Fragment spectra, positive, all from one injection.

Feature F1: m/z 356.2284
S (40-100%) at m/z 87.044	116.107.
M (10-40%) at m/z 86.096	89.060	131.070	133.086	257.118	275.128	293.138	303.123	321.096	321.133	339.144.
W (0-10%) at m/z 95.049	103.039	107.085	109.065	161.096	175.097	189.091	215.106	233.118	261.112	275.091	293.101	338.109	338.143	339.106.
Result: The ion is C15H34NO8+. This scan alone may not settle the call. It comes off at 4.3 min.
Peak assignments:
m/z 87.044 C4H7O2+
m/z 89.060 C4H9O2+
m/z 95.049 C6H7O+
m/z 103.039 C4H7O3+
m/z 107.085 C8H11+
m/z 109.065 C7H9O+
m/z 131.070 C6H11O3+
m/z 161.096 C11H13O+
m/z 175.097 C8H15O4+
m/z 189.091 C12H13O2+

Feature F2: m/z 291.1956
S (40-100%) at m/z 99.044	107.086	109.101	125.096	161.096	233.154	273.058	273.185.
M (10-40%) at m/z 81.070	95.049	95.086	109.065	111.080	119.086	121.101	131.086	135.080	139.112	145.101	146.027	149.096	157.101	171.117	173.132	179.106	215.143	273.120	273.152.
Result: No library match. Formula: undetermined. Precursor loses H2O to 273.185. By mass alone: 173.132 C13H17+, 171.117 C13H15+, 157.101 C12H13+, 149.096 C10H13O+, 145.101 C11H13+, 139.112 C9H15O+, 135.080 C9H11O+, 131.086 C10H11+, 125.096 C8H13O+, 119.086 C9H11+, 111.080 C7H11O+, 109.101 C8H13+, 109.065 C7H9O+, 107.086 C8H11+, 99.044 C5H7O2+, 95.086 C7H11+, 95.049 C6H7O+, 81.070 C6H9+. It comes off at 5.6 min.

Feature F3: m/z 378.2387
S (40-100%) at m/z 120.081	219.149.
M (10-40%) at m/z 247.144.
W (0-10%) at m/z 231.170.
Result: [M+H]+ of C20H31N3O4; a weak lead is Phe-Leu-Val, CC(C)CC(NC(=O)C(N)Cc1ccccc1)C(=O)NC(C(=O)O)C(C)C or something close to it. It comes off at 5.3 min.
Peak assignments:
m/z 120.081 C8H10N+
m/z 219.149 C13H19N2O+
m/z 231.170 C11H23N2O3+
m/z 247.144 C14H19N2O2+

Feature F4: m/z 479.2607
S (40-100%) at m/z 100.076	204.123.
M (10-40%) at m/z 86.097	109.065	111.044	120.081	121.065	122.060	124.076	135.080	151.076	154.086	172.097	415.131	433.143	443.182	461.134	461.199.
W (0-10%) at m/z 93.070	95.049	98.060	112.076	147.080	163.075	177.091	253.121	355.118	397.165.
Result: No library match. Candidate ion formulas, none certain: C21H39N2O10+ (score 0.09, explains 79%). By mass alone: 172.097 C8H14NO3+, 154.086 C8H12NO2+, 151.076 C9H11O2+, 135.080 C9H11O+, 124.076 C7H10NO+, 122.060 C7H8NO+, 121.065 C8H9O+, 120.081 C8H10N+, 112.076 C6H10NO+, 111.044 C6H7O2+, 109.065 C7H9O+, 100.076 C5H10NO+, 98.060 C5H8NO+, 95.049 C6H7O+, 93.070 C7H9+, 86.097 C5H12N+. Possible markers: 120.081 (phenylalanine immonium), 86.097 (leucine or isoleucine immonium). It comes off at 4.4 min.

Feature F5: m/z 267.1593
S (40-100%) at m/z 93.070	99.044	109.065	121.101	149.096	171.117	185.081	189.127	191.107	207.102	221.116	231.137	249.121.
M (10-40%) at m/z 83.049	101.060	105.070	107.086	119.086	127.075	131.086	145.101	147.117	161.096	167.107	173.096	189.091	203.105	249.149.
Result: C15H23O4+; most likely C15H22O4 as [M+H]+. No structure assigned. It comes off at 4.7 min.
Peak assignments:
m/z 83.049 C5H7O+
m/z 93.070 C7H9+
m/z 99.044 C5H7O2+
m/z 101.060 C5H9O2+
m/z 105.070 C8H9+
m/z 107.086 C8H11+
m/z 109.065 C7H9O+
m/z 119.086 C9H11+
m/z 127.075 C7H11O2+
m/z 131.086 C10H11+
m/z 145.101 C11H13+
m/z 147.117 C11H15+
m/z 149.096 C10H13O+
m/z 161.096 C11H13O+
m/z 167.107 C10H15O2+
m/z 171.117 C13H15+ (loss of C2H8O4)
m/z 173.096 C12H13O+ (loss of C3H10O3)
m/z 185.081 C9H13O4+ (loss of C6H10)
m/z 189.091 C12H13O2+ (loss of C3H10O2)
m/z 189.127 C13H17O+ (loss of C2H6O3)
m/z 191.107 C12H15O2+ (loss of C3H8O2)
m/z 207.102 C12H15O3+ (loss of C3H8O)
m/z 221.116 C13H17O3+ (loss of C2H6O)
m/z 231.137 C15H19O2+ (loss of 2 H2O)
m/z 249.149 C15H21O3+ (loss of H2O)

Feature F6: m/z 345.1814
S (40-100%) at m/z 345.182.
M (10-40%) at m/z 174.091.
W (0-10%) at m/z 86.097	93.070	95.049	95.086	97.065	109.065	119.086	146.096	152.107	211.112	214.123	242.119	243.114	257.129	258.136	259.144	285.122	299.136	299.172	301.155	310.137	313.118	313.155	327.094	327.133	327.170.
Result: C19H25N2O4+; most likely C19H24N2O4 as [M+H]+. No structure assigned. It comes off at 4.6 min.
Peak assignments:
m/z 86.097 C5H12N+
m/z 93.070 C7H9+
m/z 95.049 C6H7O+
m/z 95.086 C7H11+
m/z 97.065 C6H9O+
m/z 109.065 C7H9O+
m/z 119.086 C9H11+
m/z 146.096 C10H12N+
m/z 152.107 C9H14NO+
m/z 174.091 C11H12NO+
m/z 211.112 C15H15O+
m/z 214.123 C14H16NO+
m/z 257.129 C15H17N2O2+ (loss of C4H8O2)
m/z 258.136 C15H18N2O2+•
m/z 259.144 C15H19N2O2+ (loss of C4H6O2)
m/z 301.155 C17H21N2O3+ (loss of C2H4O)
m/z 313.155 C18H21N2O3+ (loss of CH4O)
m/z 327.170 C19H23N2O3+ (loss of H2O)
m/z 345.182 C19H25N2O4+ (precursor)

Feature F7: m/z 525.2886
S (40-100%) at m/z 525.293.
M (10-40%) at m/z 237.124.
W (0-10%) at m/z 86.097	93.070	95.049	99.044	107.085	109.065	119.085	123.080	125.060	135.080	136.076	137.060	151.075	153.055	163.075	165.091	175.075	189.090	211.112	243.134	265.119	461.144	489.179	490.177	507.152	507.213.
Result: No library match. Formula: undetermined. By mass alone: 153.055 C8H9O3+, 137.060 C8H9O2+, 136.076 C8H10NO+, 135.080 C9H11O+, 125.060 C7H9O2+, 123.080 C8H11O+, 119.085 C9H11+, 109.065 C7H9O+, 107.085 C8H11+, 99.044 C5H7O2+, 95.049 C6H7O+, 93.070 C7H9+, 86.097 C5H12N+. Possible markers: 136.076 (tyrosine immonium), 86.097 (leucine or isoleucine immonium). It comes off at 4.3 min.

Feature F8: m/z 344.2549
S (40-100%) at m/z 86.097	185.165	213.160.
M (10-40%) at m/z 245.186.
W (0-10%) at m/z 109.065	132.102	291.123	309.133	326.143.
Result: [M+H]+ of C17H33N3O4; a weak lead is Val-Leu-Ile, CCC(C)C(NC(=O)C(CC(C)C)NC(=O)C(N)C(C)C)C(=O)O or something close to it. Class: Polypeptides. It comes off at 4.7 min.
Peak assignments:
m/z 86.097 C5H12N+
m/z 109.065 C7H9O+
m/z 132.102 C6H14NO2+
m/z 185.165 C10H21N2O+
m/z 213.160 C11H21N2O2+
m/z 245.186 C12H25N2O3+ (loss of C5H9NO)

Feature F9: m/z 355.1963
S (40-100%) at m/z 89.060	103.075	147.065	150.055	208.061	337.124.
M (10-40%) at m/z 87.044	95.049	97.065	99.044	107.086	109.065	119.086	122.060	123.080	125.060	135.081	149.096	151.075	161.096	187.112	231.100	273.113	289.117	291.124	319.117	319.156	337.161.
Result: Ion formula probably C15H31O9+. Another ion of the same compound would help confirm this. It comes off at 4.4 min.
Peak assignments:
m/z 87.044 C4H7O2+
m/z 89.060 C4H9O2+
m/z 95.049 C6H7O+
m/z 97.065 C6H9O+
m/z 99.044 C5H7O2+
m/z 103.075 C5H11O2+
m/z 107.086 C8H11+
m/z 109.065 C7H9O+
m/z 119.086 C9H11+
m/z 123.080 C8H11O+
m/z 125.060 C7H9O2+
m/z 135.081 C9H11O+
m/z 147.065 C6H11O4+
m/z 149.096 C10H13O+
m/z 151.075 C9H11O2+
m/z 161.096 C11H13O+
m/z 187.112 C13H15O+

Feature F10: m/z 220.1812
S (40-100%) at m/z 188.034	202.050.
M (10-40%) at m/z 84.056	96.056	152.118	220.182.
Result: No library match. Formula: undetermined. Precursor loses C5H8 to 152.118. By mass alone: 152.118 C8H14N3+, 96.056 C4H6N3+, 84.056 C3H6N3+. It comes off at 6.4 min.

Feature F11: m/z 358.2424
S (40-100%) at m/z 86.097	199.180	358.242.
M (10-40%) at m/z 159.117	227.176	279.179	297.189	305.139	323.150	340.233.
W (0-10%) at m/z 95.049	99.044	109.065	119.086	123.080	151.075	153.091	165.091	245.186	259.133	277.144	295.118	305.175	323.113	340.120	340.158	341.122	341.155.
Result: Ion formula probably C18H33N2O5+. The selected precursor is its M+1 isotope peak. It comes off at 5.1 min.

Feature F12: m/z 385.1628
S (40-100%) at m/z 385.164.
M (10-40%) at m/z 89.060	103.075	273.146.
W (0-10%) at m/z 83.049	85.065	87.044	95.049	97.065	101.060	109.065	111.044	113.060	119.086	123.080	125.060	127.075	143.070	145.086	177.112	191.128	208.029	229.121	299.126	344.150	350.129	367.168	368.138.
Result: C20H26NaO6+; most likely C20H26O6 as [M+Na]+. No structure assigned. This scan alone may not settle the call. It comes off at 4.5 min.
Peak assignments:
m/z 83.049 C5H7O+
m/z 85.065 C5H9O+
m/z 87.044 C4H7O2+
m/z 89.060 C4H9O2+
m/z 95.049 C6H7O+
m/z 97.065 C6H9O+
m/z 101.060 C5H9O2+
m/z 103.075 C5H11O2+
m/z 109.065 C7H9O+
m/z 111.044 C6H7O2+
m/z 113.060 C6H9O2+
m/z 119.086 C9H11+
m/z 123.080 C8H11O+
m/z 125.060 C7H9O2+
m/z 127.075 C7H11O2+
m/z 143.070 C7H11O3+
m/z 145.086 C7H13O3+
m/z 177.112 C8H17O4+
m/z 191.128 C9H19O4+
m/z 229.121 C13H18NaO2+
m/z 273.146 C15H22NaO3+
m/z 299.126 C16H20NaO4+ (loss of C4H6O2)
m/z 385.164 C20H26NaO6+ (precursor)

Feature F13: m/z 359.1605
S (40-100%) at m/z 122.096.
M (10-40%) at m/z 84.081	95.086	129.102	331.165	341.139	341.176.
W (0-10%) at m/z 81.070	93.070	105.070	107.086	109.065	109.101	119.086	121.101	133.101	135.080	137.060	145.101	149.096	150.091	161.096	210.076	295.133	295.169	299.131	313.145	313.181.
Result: Ion formula probably C19H23N2O5+. It comes off at 6.7 min.
Peak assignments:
m/z 81.070 C6H9+
m/z 84.081 C5H10N+
m/z 93.070 C7H9+
m/z 95.086 C7H11+
m/z 105.070 C8H9+
m/z 107.086 C8H11+
m/z 109.065 C7H9O+
m/z 109.101 C8H13+
m/z 119.086 C9H11+
m/z 122.096 C8H12N+
m/z 129.102 C6H13N2O+
m/z 135.080 C9H11O+
m/z 137.060 C8H9O2+
m/z 145.101 C11H13+
m/z 149.096 C10H13O+
m/z 150.091 C9H12NO+
m/z 161.096 C11H13O+
m/z 210.076 C10H12NO4+
m/z 331.165 C18H23N2O4+ (loss of CO)

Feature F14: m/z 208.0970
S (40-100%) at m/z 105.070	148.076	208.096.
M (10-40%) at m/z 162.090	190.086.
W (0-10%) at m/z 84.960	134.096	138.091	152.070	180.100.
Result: C11H14NO3+; most likely C11H13NO3 as [M+H]+. No structure assigned. It comes off at 5.0 min.
Peak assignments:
m/z 105.070 C8H9+
m/z 134.096 C9H12N+ (loss of C2H2O3)
m/z 138.091 C8H12NO+ (loss of C3H2O2)
m/z 148.076 C9H10NO+ (loss of C2H4O2)
m/z 152.070 C8H10NO2+ (loss of C3H4O)
m/z 162.090 C10H12NO+ (loss of CH2O2)
m/z 190.086 C11H12NO2+ (loss of H2O)
m/z 208.096 C11H14NO3+ (precursor)
Chance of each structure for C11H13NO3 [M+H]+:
0.22 methyl 2-oxo-2-(2-phenylethylamino)acetate, COC(=O)C(=O)NCCc1ccccc1
0.14 3-oxo-3-(2-phenylethylamino)propanoic acid, O=C(O)CC(=O)NCCc1ccccc1 (in silico)
0.64 not listed

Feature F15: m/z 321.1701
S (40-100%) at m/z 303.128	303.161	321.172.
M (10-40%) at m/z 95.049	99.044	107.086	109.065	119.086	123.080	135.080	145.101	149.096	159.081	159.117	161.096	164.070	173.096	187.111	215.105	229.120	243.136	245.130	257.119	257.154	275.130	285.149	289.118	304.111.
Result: Ion formula probably C18H25O5+. It comes off at 5.5 min.
Peak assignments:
m/z 95.049 C6H7O+
m/z 99.044 C5H7O2+
m/z 107.086 C8H11+
m/z 109.065 C7H9O+
m/z 119.086 C9H11+
m/z 123.080 C8H11O+
m/z 135.080 C9H11O+
m/z 145.101 C11H13+
m/z 149.096 C10H13O+
m/z 159.081 C11H11O+
m/z 159.117 C12H15+
m/z 161.096 C11H13O+
m/z 173.096 C12H13O+
m/z 187.111 C13H15O+
m/z 257.154 C17H21O2+ (loss of CH2O2 + H2O)
m/z 285.149 C18H21O3+ (loss of 2 H2O)
m/z 321.172 C18H25O5+ (precursor)
Chance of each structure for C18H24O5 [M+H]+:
0.20 CC(=O)OC1C=C(C)CCC2OC2(C)CC2OC(=O)C3(CC3)C12
0.80 not listed

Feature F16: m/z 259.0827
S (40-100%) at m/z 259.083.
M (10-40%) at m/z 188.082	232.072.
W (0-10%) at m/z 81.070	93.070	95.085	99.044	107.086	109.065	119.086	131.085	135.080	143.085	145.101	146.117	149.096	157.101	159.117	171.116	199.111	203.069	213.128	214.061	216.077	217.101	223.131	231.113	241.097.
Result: Ion formula probably C12H11N4O3+. It comes off at 5.4 min.

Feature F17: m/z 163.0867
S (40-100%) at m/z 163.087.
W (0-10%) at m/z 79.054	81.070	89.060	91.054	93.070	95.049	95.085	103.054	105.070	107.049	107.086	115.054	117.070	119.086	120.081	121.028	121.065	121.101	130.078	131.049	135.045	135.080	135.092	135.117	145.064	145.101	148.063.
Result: C9H11N2O+; most likely C9H10N2O as [M+H]+. No structure assigned. It comes off at 5.6 min.
Peak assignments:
m/z 79.054 C6H7+ (loss of C3H4N2O)
m/z 81.070 C6H9+ (loss of C3H2N2O)
m/z 91.054 C7H7+ (loss of C2H4N2O)
m/z 93.070 C7H9+ (loss of C2H2N2O)
m/z 95.049 C6H7O+ (loss of C3H4N2)
m/z 95.085 C7H11+ (loss of C2N2O)
m/z 103.054 C8H7+ (loss of CH4N2O)
m/z 105.070 C8H9+ (loss of CH2N2O)
m/z 107.049 C7H7O+ (loss of C2H4N2)
m/z 107.086 C8H11+ (loss of CN2O)
m/z 120.081 C8H10N+ (loss of HNCO)
m/z 121.065 C8H9O+ (loss of CH2N2)
m/z 135.092 C8H11N2+ (loss of CO)
m/z 148.063 C8H8N2O+•
m/z 163.087 C9H11N2O+ (precursor)

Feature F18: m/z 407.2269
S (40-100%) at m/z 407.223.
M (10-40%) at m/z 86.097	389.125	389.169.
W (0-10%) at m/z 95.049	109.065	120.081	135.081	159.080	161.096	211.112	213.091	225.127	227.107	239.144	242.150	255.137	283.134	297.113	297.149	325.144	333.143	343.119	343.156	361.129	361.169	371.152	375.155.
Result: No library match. Formula: undetermined. By mass alone: 135.081 C9H11O+, 120.081 C8H10N+, 109.065 C7H9O+, 95.049 C6H7O+, 86.097 C5H12N+. Possible markers: 120.081 (phenylalanine immonium), 86.097 (leucine or isoleucine immonium). It comes off at 4.6 min.

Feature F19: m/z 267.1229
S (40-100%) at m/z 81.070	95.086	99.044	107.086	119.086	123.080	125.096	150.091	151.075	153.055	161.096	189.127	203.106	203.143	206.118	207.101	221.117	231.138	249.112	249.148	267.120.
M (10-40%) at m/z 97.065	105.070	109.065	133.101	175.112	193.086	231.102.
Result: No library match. Formula: undetermined. Precursor loses H2O to 249.112, CH2O2 to 221.117, C2H4O2 to 207.101, CH2O2 + H2O to 203.106. By mass alone: 153.055 C8H9O3+, 151.075 C9H11O2+, 150.091 C9H12NO+, 125.096 C8H13O+, 123.080 C8H11O+, 119.086 C9H11+, 109.065 C7H9O+, 107.086 C8H11+, 105.070 C8H9+, 99.044 C5H7O2+, 97.065 C6H9O+, 95.086 C7H11+, 81.070 C6H9+. It comes off at 5.7 min.

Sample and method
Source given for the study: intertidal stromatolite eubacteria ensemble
Instrument: Q Exactive
Site: S8
Material: pool water (dissolved organic matter)
Method: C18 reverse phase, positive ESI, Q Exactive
Setting: stromatolite barrage pool
Title: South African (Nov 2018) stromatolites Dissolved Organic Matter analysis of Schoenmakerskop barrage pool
